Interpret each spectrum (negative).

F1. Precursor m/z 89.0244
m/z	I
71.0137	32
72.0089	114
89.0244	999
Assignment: Tentative composition C3H5O3-. Possibly formed in the source.

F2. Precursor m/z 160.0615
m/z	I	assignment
102.0197	112	C3H4NO3- (loss of C3H6O)
103.0038	131	C3H3O4- (loss of C3H7N)
111.0201	426
112.0234	31
115.0039	66	C4H3O4- (loss of C2H7N)
116.0355	196	C4H6NO3- (loss of C2H4O)
117.0195	90	C4H5O4- (loss of C2H5N)
119.0350	122	C4H7O4- (loss of C2H3N)
128.0354	526	C5H6NO3- (loss of CH4O)
133.0144	728
133.0505	34
134.0177	36
146.0459	999	C5H8NO4- (loss of CH2)
147.0299	35
147.0492	52
151.0262	47
155.0100	58
160.0616	198	precursor
Assignment: Likely formula C6H11NO4 ([M-H]-, ion C6H10NO4-).
Possible structures for C6H11NO4 [M-H]- (probability): Glutamic acid gamma methyl ester, COC(=O)CCC(N)C(=O)O (0.10); methyl glutamate, COC(=O)C(N)CCC(=O)O (0.05); not listed (0.85)

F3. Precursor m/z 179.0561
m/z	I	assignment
89.0244	293	C3H5O3- (loss of C3H6O3)
161.0458	628	C6H9O5- (loss of H2O)
179.0564	999	precursor
Assignment: Composition C6H11O6-; not identified further. A better scan would help confirm this.

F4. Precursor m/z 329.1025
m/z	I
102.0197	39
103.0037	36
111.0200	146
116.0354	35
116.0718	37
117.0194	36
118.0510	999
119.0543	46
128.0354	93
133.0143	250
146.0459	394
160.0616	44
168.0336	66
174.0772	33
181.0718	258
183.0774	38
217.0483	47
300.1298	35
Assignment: Low-mass fragments fit 146.0459 C5H8NO4-, 128.0354 C5H6NO3-, 118.0510 C4H8NO3-, 111.0200 C4H3N2O2-. Tentative formulas, best first: C10H21N2O8S- (87% of fragment height). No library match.

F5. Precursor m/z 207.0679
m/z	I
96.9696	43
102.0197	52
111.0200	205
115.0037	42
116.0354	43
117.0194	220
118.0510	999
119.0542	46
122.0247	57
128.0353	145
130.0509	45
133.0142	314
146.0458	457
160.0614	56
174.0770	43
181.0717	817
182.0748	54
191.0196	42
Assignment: Low-mass fragments fit 117.0194 C4H5O4-. No formula scored well. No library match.

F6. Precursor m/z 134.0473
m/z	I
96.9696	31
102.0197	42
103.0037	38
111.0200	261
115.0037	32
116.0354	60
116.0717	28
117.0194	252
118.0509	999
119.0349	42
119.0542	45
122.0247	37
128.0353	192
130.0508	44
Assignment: Low-mass fragments fit 118.0509 C4H8NO3-, 117.0194 C4H5O4-, 116.0354 C4H6NO3-. No formula scored well. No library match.

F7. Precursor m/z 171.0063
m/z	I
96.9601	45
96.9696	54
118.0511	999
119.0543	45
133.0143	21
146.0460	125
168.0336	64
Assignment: Tentative composition C3H8O6P-. Some main peaks are unassigned, so the spectrum may be mixed.

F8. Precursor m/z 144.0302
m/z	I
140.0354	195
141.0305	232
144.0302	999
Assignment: Composition C5H6NO4-; not identified further. A better scan would help confirm this.
